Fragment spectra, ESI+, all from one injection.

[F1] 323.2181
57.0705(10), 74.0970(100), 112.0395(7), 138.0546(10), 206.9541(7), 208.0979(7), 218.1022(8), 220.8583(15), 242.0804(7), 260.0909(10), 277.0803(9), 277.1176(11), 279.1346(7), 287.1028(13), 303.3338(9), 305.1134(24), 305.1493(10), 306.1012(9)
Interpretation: Small ions: 112.0395 C5H6NO2+, 74.0970 C4H12N+, 57.0705 C4H9+. Formula: undetermined. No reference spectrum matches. Retention time: 60 s.

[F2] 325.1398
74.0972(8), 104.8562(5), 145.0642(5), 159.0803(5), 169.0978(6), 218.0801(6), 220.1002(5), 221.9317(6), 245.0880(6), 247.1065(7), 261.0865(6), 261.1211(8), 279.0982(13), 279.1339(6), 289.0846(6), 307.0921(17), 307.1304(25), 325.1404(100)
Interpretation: Ion C15H21N2O6+, likely [M+H]+ of C15H20N2O6; structure open. This scan alone may not settle the call. Retention time: 58 s.
Assigned peaks: 74.0972 = C4H12N+ | 159.0803 = C11H11O+ | 169.0978 = C8H13N2O2+ | 279.0982 = C13H15N2O5+ (C2H6O lost) | 279.1339 = C14H19N2O4+ (CH2O2 lost) | 307.1304 = C15H19N2O5+ (H2O lost) | 325.1404 = C15H21N2O6+ precursor

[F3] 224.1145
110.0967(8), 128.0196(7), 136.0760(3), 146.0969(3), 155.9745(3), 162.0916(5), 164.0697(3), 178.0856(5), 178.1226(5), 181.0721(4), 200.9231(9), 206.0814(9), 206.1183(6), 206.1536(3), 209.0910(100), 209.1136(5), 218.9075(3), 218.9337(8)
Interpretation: Formula: undetermined. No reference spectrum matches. Retention time: 67 s.

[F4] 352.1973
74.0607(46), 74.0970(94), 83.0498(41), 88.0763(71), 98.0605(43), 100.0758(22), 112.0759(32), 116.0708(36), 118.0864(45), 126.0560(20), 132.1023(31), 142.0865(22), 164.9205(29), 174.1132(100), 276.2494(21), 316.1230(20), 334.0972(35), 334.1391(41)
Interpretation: Ion C15H30NO8+, likely [M+H]+ of C15H29NO8; structure open. This scan alone may not settle the call. Retention time: 53 s.
Assigned peaks: 74.0607 = C3H8NO+ | 74.0970 = C4H12N+ | 83.0498 = C5H7O+ | 88.0763 = C4H10NO+ | 98.0605 = C5H8NO+ | 100.0758 = C5H10NO+ | 112.0759 = C6H10NO+ | 116.0708 = C5H10NO2+ | 118.0864 = C5H12NO2+ | 126.0560 = C6H8NO2+ | 132.1023 = C6H14NO2+ | 142.0865 = C7H12NO2+ | 174.1132 = C8H16NO3+

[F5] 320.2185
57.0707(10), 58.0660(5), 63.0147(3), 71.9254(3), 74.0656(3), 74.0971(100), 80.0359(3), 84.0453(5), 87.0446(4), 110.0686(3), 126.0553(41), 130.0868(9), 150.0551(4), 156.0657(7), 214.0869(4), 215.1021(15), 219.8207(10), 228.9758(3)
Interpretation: Tentative composition C14H30N3O5+. Another ion of the same compound would help confirm this. Retention time: 58 s.
Assigned peaks: 57.0707 = C4H9+ | 58.0660 = C3H8N+ | 74.0971 = C4H12N+ | 84.0453 = C4H6NO+ | 87.0446 = C4H7O2+ | 126.0553 = C6H8NO2+ | 130.0868 = C6H12NO2+ | 156.0657 = C7H10NO3+

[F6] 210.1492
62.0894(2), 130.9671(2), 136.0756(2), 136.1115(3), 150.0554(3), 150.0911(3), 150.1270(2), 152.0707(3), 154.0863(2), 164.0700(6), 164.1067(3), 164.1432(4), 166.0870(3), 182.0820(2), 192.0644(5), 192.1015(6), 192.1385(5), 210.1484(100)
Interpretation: Ion C12H20NO2+, likely [M+H]+ of C12H19NO2; structure open. Retention time: 61 s.

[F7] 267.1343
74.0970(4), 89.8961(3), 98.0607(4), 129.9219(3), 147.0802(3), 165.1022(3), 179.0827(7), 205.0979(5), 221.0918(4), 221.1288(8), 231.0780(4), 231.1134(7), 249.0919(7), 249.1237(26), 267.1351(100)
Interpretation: Ion C13H19N2O4+, likely [M+H]+ of C13H18N2O4; structure open. Retention time: 67 s.
Assigned peaks: 74.0970 = C4H12N+ | 98.0607 = C5H8NO+ | 147.0802 = C10H11O+ | 165.1022 = C9H13N2O+ | 179.0827 = C9H11N2O2+ (C4H8O2 lost) | 205.0979 = C11H13N2O2+ (C2H6O2 lost) | 221.0918 = C11H13N2O3+ (C2H6O lost) | 221.1288 = C12H17N2O2+ (CH2O2 lost) | 231.1134 = C13H15N2O2+ (2 H2O lost) | 249.1237 = C13H17N2O3+ (H2O lost) | 267.1351 = C13H19N2O4+ precursor
Candidates for C13H18N2O4 [M+H]+, with the chance of each: COc1cc(OC)nc(C2CCCCC2C(=O)O)n1: 0.17 | something else: 0.83

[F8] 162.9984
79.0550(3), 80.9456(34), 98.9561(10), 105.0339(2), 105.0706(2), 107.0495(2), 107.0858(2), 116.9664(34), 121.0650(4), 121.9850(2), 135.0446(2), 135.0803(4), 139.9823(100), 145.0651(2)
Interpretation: Reads as inorganic or metal-containing ion. This scan alone may not settle the call. Retention time: 66 s.

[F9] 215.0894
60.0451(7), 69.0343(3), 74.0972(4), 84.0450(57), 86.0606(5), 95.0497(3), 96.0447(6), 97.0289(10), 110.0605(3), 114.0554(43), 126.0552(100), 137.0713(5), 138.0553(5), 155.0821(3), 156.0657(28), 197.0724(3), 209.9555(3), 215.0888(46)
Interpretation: Small ions: 156.0657 C7H10NO3+, 138.0553 C7H8NO2+, 96.0447 C5H6NO+, 86.0606 C4H8NO+, 84.0450 C4H6NO+. Formula: undetermined. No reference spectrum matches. Retention time: 58 s.

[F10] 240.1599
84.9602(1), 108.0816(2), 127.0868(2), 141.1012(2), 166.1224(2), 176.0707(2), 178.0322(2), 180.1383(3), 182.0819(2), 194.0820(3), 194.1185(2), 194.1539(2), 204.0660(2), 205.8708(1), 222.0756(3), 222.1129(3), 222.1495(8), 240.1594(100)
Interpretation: The ion is C13H22NO3+. This scan alone may not settle the call. Retention time: 61 s.

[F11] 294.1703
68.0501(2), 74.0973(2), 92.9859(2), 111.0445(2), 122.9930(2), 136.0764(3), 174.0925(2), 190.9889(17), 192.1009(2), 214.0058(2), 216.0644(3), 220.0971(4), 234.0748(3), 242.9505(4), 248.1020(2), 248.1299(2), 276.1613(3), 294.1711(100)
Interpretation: Tentative composition C16H24NO4+. This scan alone may not settle the call. Retention time: 63 s.

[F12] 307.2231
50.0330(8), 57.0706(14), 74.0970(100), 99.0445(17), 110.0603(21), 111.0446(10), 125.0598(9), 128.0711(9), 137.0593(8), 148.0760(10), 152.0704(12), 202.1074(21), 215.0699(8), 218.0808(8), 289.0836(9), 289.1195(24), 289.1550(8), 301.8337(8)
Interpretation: Small ions: 99.0445 C5H7O2+, 74.0970 C4H12N+. Formula: undetermined. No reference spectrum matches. Retention time: 68 s.

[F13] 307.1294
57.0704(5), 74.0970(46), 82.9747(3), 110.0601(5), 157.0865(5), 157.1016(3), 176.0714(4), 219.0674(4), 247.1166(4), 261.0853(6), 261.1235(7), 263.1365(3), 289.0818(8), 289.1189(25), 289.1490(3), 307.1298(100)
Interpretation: Tentative composition C15H19N2O5+. This scan alone may not settle the call. Retention time: 61 s.
Assigned peaks: 57.0704 = C4H9+ | 74.0970 = C4H12N+ | 110.0601 = C6H8NO+ | 157.0865 = C8H13O3+ | 157.1016 = C12H13+ | 176.0714 = C10H10NO2+ | 261.1235 = C14H17N2O3+ (CH2O2 lost) | 289.1189 = C15H17N2O4+ (H2O lost) | 307.1298 = C15H19N2O5+ precursor
Candidates for C15H18N2O5 [M+H]+, with the chance of each: COc1ccc(CCN2C(=O)NC(CCC(=O)O)C2=O)cc1: 0.11 | something else: 0.89

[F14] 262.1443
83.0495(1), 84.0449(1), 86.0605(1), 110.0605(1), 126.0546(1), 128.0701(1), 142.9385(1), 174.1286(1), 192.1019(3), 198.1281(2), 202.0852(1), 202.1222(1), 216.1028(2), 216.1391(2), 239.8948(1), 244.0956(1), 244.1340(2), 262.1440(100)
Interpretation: Tentative composition C15H20NO3+. Retention time: 60 s.
Assigned peaks: 83.0495 = C5H7O+ | 84.0449 = C4H6NO+ | 86.0605 = C4H8NO+ | 110.0605 = C6H8NO+ | 126.0546 = C6H8NO2+ | 128.0701 = C6H10NO2+ | 174.1286 = C12H16N+ (C3H4O3 lost) | 192.1019 = C11H14NO2+ (C4H6O lost) | 198.1281 = C14H16N+ (CH2O2 + H2O lost) | 216.1028 = C13H14NO2+ (C2H6O lost) | 216.1391 = C14H18NO+ (CH2O2 lost) | 244.1340 = C15H18NO2+ (H2O lost) | 262.1440 = C15H20NO3+ precursor
Candidates for C15H19NO3 [M+H]+, with the chance of each: CC1=C2CC34OC3(C)CC3NC34C(C)CC2OC1=O: 0.20 | something else: 0.80

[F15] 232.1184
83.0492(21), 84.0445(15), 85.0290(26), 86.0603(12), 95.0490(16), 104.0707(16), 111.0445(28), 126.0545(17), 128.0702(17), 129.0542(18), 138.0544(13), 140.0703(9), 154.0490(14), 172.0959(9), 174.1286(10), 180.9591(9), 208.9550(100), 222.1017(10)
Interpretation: Tentative composition C10H18NO5+. The call may need more than this one scan. Retention time: 61 s.
Assigned peaks: 83.0492 = C5H7O+ | 84.0445 = C4H6NO+ | 85.0290 = C4H5O2+ | 86.0603 = C4H8NO+ | 95.0490 = C6H7O+ | 104.0707 = C4H10NO2+ | 111.0445 = C6H7O2+ | 126.0545 = C6H8NO2+ | 128.0702 = C6H10NO2+ | 129.0542 = C6H9O3+ | 138.0544 = C7H8NO2+ (C3H10O3 lost) | 140.0703 = C7H10NO2+ (C3H8O3 lost)

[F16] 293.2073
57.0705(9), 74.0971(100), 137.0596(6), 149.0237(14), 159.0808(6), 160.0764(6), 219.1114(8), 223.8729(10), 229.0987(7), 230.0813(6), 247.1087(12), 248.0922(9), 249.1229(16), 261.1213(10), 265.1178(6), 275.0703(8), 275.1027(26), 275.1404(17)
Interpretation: Tentative composition C13H29N2O5+. Another ion of the same compound would help confirm this. Retention time: 75 s.

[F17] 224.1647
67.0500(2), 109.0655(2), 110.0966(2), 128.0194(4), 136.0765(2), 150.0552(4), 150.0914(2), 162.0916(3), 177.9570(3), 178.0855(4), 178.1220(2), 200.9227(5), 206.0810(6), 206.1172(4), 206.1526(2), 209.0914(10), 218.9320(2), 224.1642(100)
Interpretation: Tentative composition C13H22NO2+. This scan alone may not settle the call. Retention time: 73 s.

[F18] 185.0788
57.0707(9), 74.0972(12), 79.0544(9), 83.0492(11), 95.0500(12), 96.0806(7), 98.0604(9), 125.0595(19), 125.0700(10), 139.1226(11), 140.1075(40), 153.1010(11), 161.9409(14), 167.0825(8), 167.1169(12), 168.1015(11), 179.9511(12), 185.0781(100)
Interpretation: Formula: undetermined. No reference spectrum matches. Retention time: 55 s.

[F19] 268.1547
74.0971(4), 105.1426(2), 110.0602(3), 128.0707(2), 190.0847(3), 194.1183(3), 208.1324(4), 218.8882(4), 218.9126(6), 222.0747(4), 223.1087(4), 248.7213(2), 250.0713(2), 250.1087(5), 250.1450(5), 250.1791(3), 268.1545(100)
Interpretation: The ion is C14H22NO4+. This scan alone may not settle the call. Retention time: 74 s.

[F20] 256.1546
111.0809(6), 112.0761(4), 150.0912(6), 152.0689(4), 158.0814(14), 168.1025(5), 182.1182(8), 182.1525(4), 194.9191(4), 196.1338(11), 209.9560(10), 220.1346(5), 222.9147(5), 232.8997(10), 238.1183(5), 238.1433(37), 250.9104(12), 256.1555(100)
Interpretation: Tentative composition C13H22NO4+. Retention time: 72 s.

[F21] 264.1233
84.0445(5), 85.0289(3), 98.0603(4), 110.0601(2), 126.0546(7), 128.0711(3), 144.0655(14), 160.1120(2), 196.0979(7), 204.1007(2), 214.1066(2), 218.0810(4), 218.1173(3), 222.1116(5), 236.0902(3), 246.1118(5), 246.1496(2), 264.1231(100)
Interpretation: Ion C14H18NO4+, likely [M+H]+ of C14H17NO4; structure open. Retention time: 70 s.
Assigned peaks: 84.0445 = C4H6NO+ | 85.0289 = C4H5O2+ | 98.0603 = C5H8NO+ | 110.0601 = C6H8NO+ | 126.0546 = C6H8NO2+ | 128.0711 = C6H10NO2+ | 144.0655 = C6H10NO3+ | 160.1120 = C11H14N+ | 196.0979 = C10H14NO3+ (C4H4O lost) | 218.0810 = C12H12NO3+ (C2H6O lost) | 218.1173 = C13H16NO2+ (CH2O2 lost) | 264.1231 = C14H18NO4+ precursor

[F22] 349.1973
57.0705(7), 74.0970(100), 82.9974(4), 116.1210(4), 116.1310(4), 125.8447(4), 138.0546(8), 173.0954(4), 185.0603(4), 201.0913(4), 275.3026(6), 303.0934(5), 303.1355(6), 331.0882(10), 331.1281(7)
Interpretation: Small ions: 74.0970 C4H12N+, 57.0705 C4H9+. Ranked ion formulas (unconfirmed): C15H29N2O7+ (49% of fragment height). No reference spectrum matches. Retention time: 75 s.

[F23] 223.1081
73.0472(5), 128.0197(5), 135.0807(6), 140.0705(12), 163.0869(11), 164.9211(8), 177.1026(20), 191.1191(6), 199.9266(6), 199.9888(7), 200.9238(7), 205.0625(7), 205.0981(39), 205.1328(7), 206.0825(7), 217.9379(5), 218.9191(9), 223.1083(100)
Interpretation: Tentative composition C11H15N2O3+. Retention time: 62 s.
Assigned peaks: 135.0807 = C9H11O+ (C2H4N2O2 lost) | 140.0705 = C7H10NO2+ (C4H5NO lost) | 163.0869 = C9H11N2O+ (C2H4O2 lost) | 177.1026 = C10H13N2O+ (CH2O2 lost) | 205.0981 = C11H13N2O2+ (H2O lost) | 206.0825 = C11H12NO3+ (NH3 lost) | 223.1083 = C11H15N2O3+ precursor

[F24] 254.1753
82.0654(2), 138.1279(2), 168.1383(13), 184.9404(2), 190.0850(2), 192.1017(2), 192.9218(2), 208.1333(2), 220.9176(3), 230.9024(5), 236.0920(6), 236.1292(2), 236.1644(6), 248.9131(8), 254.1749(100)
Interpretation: The ion is C14H24NO3+. Another ion of the same compound would help confirm this. Retention time: 74 s.

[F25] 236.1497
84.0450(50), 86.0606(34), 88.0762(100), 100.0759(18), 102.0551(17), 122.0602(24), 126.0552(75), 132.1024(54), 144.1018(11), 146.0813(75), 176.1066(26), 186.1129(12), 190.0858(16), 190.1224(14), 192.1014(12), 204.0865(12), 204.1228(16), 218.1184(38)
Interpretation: Tentative composition C10H22NO5+. Retention time: 56 s.
Assigned peaks: 84.0450 = C4H6NO+ | 86.0606 = C4H8NO+ | 88.0762 = C4H10NO+ | 100.0759 = C5H10NO+ | 102.0551 = C4H8NO2+ | 122.0602 = C7H8NO+ | 126.0552 = C6H8NO2+ | 132.1024 = C6H14NO2+ | 144.1018 = C7H14NO2+ (C3H8O3 lost) | 146.0813 = C6H12NO3+ (C4H10O2 lost) | 186.1129 = C9H16NO3+ (CH6O2 lost) | 204.1228 = C9H18NO4+ (CH4O lost)

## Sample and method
Source given for the study: environmental samples
Instrument: Q Exactive HF
Preparation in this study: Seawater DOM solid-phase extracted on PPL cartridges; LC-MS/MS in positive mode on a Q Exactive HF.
Extract: PPL solid-phase extraction
Method: LC-MS/MS positive mode, Q Exactive HF
Material: seawater dissolved organic matter
Setting: ocean cast 43
Study: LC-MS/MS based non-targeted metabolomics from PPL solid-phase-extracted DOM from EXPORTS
